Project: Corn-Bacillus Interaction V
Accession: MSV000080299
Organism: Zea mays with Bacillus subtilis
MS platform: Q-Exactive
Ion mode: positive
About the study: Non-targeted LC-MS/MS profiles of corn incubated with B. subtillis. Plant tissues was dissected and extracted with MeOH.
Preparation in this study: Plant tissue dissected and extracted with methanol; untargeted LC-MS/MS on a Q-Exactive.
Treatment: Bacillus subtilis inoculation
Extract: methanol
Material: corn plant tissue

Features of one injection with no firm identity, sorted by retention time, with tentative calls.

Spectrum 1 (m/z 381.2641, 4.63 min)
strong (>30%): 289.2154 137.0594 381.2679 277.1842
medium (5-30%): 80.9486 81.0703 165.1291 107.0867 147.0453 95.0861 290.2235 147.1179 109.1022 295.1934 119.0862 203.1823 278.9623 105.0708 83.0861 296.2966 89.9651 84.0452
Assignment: Ion C22H37O5+, likely [M+H]+ of C22H36O5; structure open. Confidence 0.74.
Peaks:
  81.0703 C6H9+
  83.0861 C6H11+
  95.0861 C7H11+
  105.0708 C8H9+
  107.0867 C8H11+
  109.1022 C8H13+
  119.0862 C9H11+
  137.0594 C8H9O2+
  147.1179 C11H15+
  289.2154 C19H29O2+ (loss of C3H8O3)
  290.2235 C19H30O2+•
  381.2679 precursor

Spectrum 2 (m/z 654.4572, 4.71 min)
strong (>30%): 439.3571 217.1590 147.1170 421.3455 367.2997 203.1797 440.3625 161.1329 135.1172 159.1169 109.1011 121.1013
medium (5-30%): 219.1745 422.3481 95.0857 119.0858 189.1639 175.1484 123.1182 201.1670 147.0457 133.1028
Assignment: Composition C36H64NO9+; not identified further. Confidence 0.99.
Peaks:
  95.0857 C7H11+
  109.1011 C8H13+
  119.0858 C9H11+
  121.1013 C9H13+
  135.1172 C10H15+
  147.1170 C11H15+
  159.1169 C12H15+
  161.1329 C12H17+
  175.1484 C13H19+
  189.1639 C14H21+
  203.1797 C15H23+
  217.1590 C15H21O+
  219.1745 C15H23O+
  422.3481 C22H48NO6+

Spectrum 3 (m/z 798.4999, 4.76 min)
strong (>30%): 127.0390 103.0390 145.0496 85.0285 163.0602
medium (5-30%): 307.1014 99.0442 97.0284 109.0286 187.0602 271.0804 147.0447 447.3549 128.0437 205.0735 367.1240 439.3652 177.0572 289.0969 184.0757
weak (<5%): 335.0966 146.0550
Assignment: Ion C42H72NO13+, likely [M+NH4]+ of C42H68O13; structure open. Confidence 0.89.
Peaks:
  85.0285 C4H5O2+
  97.0284 C5H5O2+
  99.0442 C5H7O2+
  103.0390 C4H7O3+
  109.0286 C6H5O2+
  127.0390 C6H7O3+
  145.0496 C6H9O4+
  147.0447 C9H7O2+
  163.0602 C6H11O5+
  184.0757 C12H10NO+
  187.0602 C8H11O5+
  271.0804 C12H15O7+
  307.1014 C12H19O9+
  335.0966 C13H19O10+
  367.1240 C14H23O11+

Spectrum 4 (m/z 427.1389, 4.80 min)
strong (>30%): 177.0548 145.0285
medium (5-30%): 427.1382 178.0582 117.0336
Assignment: Best ion formula, uncertain: C23H23O8+. Confidence 0.84.
Candidates, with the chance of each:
  0.24 Diferuloyl glycerol, COc1cc(C=CC(=O)OCC(O)COC(=O)C=Cc2ccc(O)c(OC)c2)ccc1O as [M+H-H2O]+
  0.05 COc1cc(C=CC(=O)C(CC(=O)O)=C(O)C=Cc2ccc(O)c(OC)c2)ccc1O as [M+H]+
  0.04 1,2-diferuloyl-glycerol, COc1cc(C=CC(=O)OCC(CO)OC(=O)C=Cc2ccc(O)c(OC)c2)ccc1O as [M+H-H2O]+
  0.67 none of these
Peaks:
  117.0336 C8H5O+
  145.0285 C9H5O2+
  177.0548 C10H9O3+
  427.1382 precursor

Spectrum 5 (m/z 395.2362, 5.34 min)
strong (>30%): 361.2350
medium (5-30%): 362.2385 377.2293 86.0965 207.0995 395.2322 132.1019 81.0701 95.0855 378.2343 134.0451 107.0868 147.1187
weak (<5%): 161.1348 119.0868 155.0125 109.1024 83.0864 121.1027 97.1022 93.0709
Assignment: By mass alone: 95.0855 C7H11+, 86.0965 C5H12N+, 81.0701 C6H9+. Possible markers: 86.0965 (leucine or isoleucine immonium). Formula: undetermined. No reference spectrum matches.

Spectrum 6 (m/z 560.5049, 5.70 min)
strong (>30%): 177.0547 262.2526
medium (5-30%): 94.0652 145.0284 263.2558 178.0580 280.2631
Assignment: Best ion formula, uncertain: C36H66NO3+. Confidence 0.58.
Peaks:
  94.0652 C6H8N+
  145.0284 C9H5O2+
  177.0547 C10H9O3+
  262.2526 C18H32N+
  280.2631 C18H34NO+

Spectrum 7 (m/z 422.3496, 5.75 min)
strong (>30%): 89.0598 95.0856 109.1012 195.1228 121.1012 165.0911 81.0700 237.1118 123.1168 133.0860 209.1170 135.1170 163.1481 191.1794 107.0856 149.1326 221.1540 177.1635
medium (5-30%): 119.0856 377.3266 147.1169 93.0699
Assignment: Best ion formula, uncertain: C22H48NO6+. This scan alone may not settle the call. Confidence 0.69.
Candidates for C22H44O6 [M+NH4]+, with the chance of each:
  0.24 2-[2-[2-(2-hydroxyethoxy)ethoxy]ethoxy]ethyl tetradecanoate, CCCCCCCCCCCCCC(=O)OCCOCCOCCOCCO
  0.76 none of these
Peaks:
  81.0700 C6H9+
  93.0699 C7H9+
  95.0856 C7H11+
  107.0856 C8H11+
  109.1012 C8H13+
  119.0856 C9H11+
  121.1012 C9H13+
  123.1168 C9H15+
  135.1170 C10H15+
  147.1169 C11H15+
  149.1326 C11H17+
  163.1481 C12H19+
  165.0911 C10H13O2+
  177.1635 C13H21+
  191.1794 C14H23+
  195.1228 C8H19O5+
  209.1170 C12H17O3+
  221.1540 C14H21O2+
  377.3266 C21H45O5+ (loss of CH3NO)

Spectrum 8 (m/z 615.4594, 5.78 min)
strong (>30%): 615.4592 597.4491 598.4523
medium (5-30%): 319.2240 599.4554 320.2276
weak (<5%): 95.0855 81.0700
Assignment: Ion C36H64NaO6+, likely [M+Na]+ of C36H64O6; structure open. Confidence 0.81.
Peaks:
  81.0700 C6H9+
  95.0855 C7H11+
  319.2240 C18H32NaO3+
  597.4491 C36H62NaO5+ (loss of H2O)
  615.4592 precursor

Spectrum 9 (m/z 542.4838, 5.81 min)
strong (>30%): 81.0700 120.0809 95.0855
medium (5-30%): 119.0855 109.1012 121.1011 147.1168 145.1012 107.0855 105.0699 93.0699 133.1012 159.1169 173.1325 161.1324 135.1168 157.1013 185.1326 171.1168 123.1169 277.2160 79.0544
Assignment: By mass alone: 173.1325 C13H17+, 171.1168 C13H15+, 161.1324 C12H17+, 159.1169 C12H15+, 157.1013 C12H13+, 147.1168 C11H15+, 145.1012 C11H13+, 135.1168 C10H15+, 133.1012 C10H13+, 123.1169 C9H15+, 121.1011 C9H13+, 120.0809 C8H10N+, 119.0855 C9H11+, 109.1012 C8H13+, 107.0855 C8H11+, 105.0699 C8H9+, 95.0855 C7H11+, 93.0699 C7H9+, 81.0700 C6H9+, 79.0544 C6H7+. Possible markers: 120.0809 (phenylalanine immonium). Formula: undetermined. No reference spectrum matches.

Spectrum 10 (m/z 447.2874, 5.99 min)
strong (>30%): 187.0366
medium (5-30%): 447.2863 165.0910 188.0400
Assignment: Ion C28H40NaO3+, likely [M+Na]+ of C28H40O3; structure open. Confidence 0.90.
Peaks:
  165.0910 C10H13O2+
  187.0366 C9H8NaO3+
  447.2863 precursor

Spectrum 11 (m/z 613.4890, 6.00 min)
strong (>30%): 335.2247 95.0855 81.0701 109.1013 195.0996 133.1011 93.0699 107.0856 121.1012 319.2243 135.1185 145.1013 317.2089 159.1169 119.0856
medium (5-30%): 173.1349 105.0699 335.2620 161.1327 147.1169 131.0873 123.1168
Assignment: By mass alone: 161.1327 C12H17+, 159.1169 C12H15+, 147.1169 C11H15+, 145.1013 C11H13+, 133.1011 C10H13+, 123.1168 C9H15+, 121.1012 C9H13+, 119.0856 C9H11+, 109.1013 C8H13+, 107.0856 C8H11+, 105.0699 C8H9+, 95.0855 C7H11+, 93.0699 C7H9+, 81.0701 C6H9+. Formula: undetermined. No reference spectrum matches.

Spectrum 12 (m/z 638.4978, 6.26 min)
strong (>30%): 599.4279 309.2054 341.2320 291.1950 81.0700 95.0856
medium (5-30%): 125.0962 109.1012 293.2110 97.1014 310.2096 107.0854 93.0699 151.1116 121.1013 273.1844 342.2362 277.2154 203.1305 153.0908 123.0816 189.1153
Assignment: Ion C37H68NO7+, likely [M+NH4]+ of C37H64O7; structure open. Confidence 0.95.
Peaks:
  81.0700 C6H9+
  93.0699 C7H9+
  95.0856 C7H11+
  97.1014 C7H13+
  107.0854 C8H11+
  109.1012 C8H13+
  121.1013 C9H13+
  123.0816 C8H11O+
  125.0962 C8H13O+
  151.1116 C10H15O+
  153.0908 C9H13O2+
  203.1305 C13H17NO+•
  273.1844 C18H25O2+
  277.2154 C18H29O2+
  291.1950 C18H27O3+
  293.2110 C18H29O3+
  309.2054 C18H29O4+
  341.2320 C19H33O5+

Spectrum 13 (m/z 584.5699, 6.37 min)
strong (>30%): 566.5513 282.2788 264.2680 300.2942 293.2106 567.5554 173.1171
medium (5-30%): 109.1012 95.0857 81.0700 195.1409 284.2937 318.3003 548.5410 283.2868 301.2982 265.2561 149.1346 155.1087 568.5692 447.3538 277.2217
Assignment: By mass alone: 109.1012 C8H13+, 95.0857 C7H11+, 81.0700 C6H9+. Formula: undetermined. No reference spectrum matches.

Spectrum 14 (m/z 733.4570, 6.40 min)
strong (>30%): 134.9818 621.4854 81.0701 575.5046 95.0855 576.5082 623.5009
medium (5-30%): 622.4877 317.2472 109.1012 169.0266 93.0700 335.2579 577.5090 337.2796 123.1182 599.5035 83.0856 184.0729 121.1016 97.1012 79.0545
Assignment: By mass alone: 121.1016 C9H13+, 109.1012 C8H13+, 97.1012 C7H13+, 95.0855 C7H11+, 93.0700 C7H9+, 83.0856 C6H11+, 81.0701 C6H9+, 79.0545 C6H7+. Formula: undetermined. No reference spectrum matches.

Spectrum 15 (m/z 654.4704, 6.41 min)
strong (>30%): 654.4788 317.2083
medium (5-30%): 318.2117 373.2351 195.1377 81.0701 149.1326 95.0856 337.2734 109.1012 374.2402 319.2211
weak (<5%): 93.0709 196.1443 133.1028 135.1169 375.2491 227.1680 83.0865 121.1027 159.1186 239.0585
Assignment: By mass alone: 149.1326 C11H17+, 135.1169 C10H15+, 109.1012 C8H13+, 95.0856 C7H11+, 93.0709 C7H9+, 83.0865 C6H11+, 81.0701 C6H9+. Formula: undetermined. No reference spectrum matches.
